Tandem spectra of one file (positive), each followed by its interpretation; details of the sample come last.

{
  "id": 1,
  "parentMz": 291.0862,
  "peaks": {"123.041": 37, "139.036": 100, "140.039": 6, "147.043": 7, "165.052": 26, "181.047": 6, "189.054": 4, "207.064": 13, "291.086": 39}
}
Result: Ion formula C15H15O6+; adduct and structure open. A better scan would help confirm this. Some main peaks are unassigned, so the spectrum may be mixed. Eluted at 2.1 min.

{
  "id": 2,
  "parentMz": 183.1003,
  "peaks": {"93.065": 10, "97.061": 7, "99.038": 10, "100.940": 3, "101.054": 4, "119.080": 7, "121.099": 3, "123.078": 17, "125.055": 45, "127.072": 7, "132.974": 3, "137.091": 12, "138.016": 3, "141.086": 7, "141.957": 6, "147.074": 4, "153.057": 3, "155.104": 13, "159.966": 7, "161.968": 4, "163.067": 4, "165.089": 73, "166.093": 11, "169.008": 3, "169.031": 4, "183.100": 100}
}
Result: Best ion formula, uncertain: C10H15O3+. Eluted at 2.1 min.

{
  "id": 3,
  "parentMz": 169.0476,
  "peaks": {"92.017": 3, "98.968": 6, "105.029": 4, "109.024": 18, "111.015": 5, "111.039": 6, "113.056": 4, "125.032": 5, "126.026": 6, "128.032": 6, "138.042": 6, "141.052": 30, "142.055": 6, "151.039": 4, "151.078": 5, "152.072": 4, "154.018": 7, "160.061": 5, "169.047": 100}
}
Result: Ion formula C8H9O4+; adduct and structure open. A better scan would help confirm this. Eluted at 2.1 min.

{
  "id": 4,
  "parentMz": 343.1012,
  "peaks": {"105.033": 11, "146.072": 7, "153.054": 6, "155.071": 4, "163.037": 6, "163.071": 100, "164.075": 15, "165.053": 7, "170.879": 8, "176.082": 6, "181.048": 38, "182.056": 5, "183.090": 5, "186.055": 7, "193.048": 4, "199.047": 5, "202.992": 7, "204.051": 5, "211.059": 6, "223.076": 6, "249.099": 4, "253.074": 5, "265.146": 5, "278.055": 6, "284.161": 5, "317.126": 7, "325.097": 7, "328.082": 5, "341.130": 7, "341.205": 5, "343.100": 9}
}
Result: Ion formula C15H19O9+; adduct and structure open. A better scan would help confirm this. Some main peaks are unassigned, so the spectrum may be mixed. Eluted at 2.2 min.

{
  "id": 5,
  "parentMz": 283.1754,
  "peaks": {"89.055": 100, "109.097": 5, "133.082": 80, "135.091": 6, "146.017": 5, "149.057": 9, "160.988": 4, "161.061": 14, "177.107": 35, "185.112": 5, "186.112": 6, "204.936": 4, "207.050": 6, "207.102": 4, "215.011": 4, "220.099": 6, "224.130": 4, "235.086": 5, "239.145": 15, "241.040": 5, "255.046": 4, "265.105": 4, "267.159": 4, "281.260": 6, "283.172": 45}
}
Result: Ion formula C12H27O7+; adduct and structure open. A better scan would help confirm this. Some main peaks are unassigned, so the spectrum may be mixed. Eluted at 2.2 min.

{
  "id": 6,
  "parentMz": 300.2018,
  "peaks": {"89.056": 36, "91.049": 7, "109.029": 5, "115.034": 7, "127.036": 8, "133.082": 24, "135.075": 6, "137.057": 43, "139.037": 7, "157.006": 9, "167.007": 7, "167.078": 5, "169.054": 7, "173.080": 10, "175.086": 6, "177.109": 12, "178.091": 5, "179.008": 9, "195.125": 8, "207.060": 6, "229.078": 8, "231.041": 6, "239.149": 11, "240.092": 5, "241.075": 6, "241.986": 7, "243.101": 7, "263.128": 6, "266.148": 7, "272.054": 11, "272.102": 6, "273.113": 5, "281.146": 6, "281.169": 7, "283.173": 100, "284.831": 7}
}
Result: Best ion formula, uncertain: C12H30NO7+. This ion alone may not settle the call. Eluted at 2.2 min.

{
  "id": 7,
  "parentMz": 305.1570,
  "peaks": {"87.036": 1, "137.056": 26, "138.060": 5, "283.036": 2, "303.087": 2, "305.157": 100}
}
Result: [M+Na]+ of C12H26O7; best candidate, uncertain: Hexaethylene glycol, OCCOCCOCCOCCOCCOCCO. This ion alone may not settle the call. Eluted at 2.2 min.

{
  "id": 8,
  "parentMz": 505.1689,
  "peaks": {"137.058": 9, "139.079": 4, "149.054": 5, "163.036": [4, "C7H8NaO3+"], "165.000": [4, "C2H6NaO7+"], "165.088": [4, "C8H14NaO2+"], "167.064": 4, "171.047": [4, "C4H11O7+"], "171.143": 4, "185.044": [4, "C8H9O5+"], "203.052": 10, "208.103": 4, "236.062": 4, "237.038": 4, "247.117": 4, "261.114": [4, "C15H17O4+"], "267.154": [4, "C13H24NaO4+"], "269.077": 5, "285.065": 4, "295.140": [3, "C12H23O8+"], "297.092": [4, "C12H18NaO7+"], "297.128": 4, "302.117": 4, "309.126": 4, "325.107": [10, "C10H22NaO10+"], "337.108": 17, "338.108": 5, "343.107": 4, "345.127": [5, "C17H22NaO6+"], "400.071": 4, "401.213": 3, "432.115": 4, "449.069": 4, "455.136": 4, "503.142": 5, "505.167": [100, "C23H30NaO11+ precursor"]}
}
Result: Ion C23H30NaO11+, likely [M+Na]+ of C23H30O11; structure open. A better scan would help confirm this. Eluted at 2.2 min.
Chance of each structure for C23H30O11 [M+Na]+: Hovetrichoside A, COc1cc(C(CO)C(OC2OC(CO)C(O)C(O)C2O)c2ccc(O)c(OC)c2)ccc1O 0.10; something else 0.90

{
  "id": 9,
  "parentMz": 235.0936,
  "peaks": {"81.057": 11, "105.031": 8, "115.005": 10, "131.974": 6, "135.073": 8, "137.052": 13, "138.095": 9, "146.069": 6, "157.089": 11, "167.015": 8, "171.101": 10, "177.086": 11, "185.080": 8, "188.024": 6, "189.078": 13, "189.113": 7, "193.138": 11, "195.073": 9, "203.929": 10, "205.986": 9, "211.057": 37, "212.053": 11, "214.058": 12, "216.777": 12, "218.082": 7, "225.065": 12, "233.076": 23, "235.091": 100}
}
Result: Best ion formula, uncertain: C11H16NaO4+. This ion alone may not settle the call. Eluted at 2.2 min.

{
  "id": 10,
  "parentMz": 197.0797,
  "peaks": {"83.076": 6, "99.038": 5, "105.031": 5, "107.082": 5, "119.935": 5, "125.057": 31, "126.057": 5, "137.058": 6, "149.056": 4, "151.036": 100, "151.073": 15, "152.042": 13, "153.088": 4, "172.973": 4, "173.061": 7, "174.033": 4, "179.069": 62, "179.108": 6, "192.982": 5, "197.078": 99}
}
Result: Ion formula C10H13O4+; adduct and structure open. A better scan would help confirm this. Eluted at 2.3 min.

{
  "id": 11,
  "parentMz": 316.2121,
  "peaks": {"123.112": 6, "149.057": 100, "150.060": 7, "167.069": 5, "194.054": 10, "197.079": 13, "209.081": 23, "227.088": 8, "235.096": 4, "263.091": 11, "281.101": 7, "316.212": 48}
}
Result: Best ion formula, uncertain: C16H30NO5+. A better scan would help confirm this. Some main peaks are unassigned, so the spectrum may be mixed. Eluted at 2.3 min.

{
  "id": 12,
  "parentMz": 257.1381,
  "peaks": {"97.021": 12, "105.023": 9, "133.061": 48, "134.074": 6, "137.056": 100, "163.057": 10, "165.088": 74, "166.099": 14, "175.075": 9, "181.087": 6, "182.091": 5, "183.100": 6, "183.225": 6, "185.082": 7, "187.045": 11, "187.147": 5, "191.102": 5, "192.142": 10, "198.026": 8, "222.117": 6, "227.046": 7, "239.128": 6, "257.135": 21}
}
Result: Best ion formula, uncertain: C13H21O5+. A better scan would help confirm this. Some main peaks are unassigned, so the spectrum may be mixed. Eluted at 2.3 min.

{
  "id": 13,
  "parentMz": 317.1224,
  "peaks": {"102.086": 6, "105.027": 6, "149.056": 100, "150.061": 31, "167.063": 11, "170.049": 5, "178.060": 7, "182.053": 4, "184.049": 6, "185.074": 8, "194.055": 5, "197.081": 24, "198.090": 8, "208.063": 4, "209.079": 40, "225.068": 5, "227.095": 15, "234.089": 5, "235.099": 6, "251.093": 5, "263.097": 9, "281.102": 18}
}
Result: Ion formula C14H21O8+; adduct and structure open. A better scan would help confirm this. Some main peaks are unassigned, so the spectrum may be mixed. Eluted at 2.3 min.

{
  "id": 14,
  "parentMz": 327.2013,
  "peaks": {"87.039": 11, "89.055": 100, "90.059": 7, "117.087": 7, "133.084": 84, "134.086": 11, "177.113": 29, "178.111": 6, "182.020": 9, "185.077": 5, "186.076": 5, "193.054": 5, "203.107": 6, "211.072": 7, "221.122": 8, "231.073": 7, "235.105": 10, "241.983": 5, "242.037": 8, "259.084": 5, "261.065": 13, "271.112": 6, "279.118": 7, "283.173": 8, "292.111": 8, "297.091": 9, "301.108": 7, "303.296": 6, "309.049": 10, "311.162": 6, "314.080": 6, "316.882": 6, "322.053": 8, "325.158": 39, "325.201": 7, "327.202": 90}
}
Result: Best ion formula, uncertain: C14H31O8+. Eluted at 2.3 min.

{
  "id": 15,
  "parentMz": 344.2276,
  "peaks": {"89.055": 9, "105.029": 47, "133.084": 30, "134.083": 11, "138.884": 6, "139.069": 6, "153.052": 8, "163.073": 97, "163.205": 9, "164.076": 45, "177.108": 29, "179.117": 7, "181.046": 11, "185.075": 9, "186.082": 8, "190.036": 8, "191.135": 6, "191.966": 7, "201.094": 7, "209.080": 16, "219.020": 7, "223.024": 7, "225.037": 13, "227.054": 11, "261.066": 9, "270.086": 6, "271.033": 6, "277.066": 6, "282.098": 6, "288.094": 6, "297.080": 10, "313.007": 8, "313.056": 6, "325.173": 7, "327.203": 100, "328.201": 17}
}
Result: Best ion formula, uncertain: C14H34NO8+. A better scan would help confirm this. Some main peaks are unassigned, so the spectrum may be mixed. Eluted at 2.3 min.

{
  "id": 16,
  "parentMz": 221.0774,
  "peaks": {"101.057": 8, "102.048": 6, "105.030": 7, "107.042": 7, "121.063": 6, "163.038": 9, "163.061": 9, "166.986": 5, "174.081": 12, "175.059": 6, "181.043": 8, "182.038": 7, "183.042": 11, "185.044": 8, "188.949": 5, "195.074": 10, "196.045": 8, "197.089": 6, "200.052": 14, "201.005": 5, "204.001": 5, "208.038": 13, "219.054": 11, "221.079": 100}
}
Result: Best ion formula, uncertain: C10H14NaO4+. This ion alone may not settle the call. Eluted at 2.3 min.

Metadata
Organism or sample type: Homo sapiens
Instrument: maXis
Material: skin
Clinical group: healthy
Dataset: DrugMetabolism
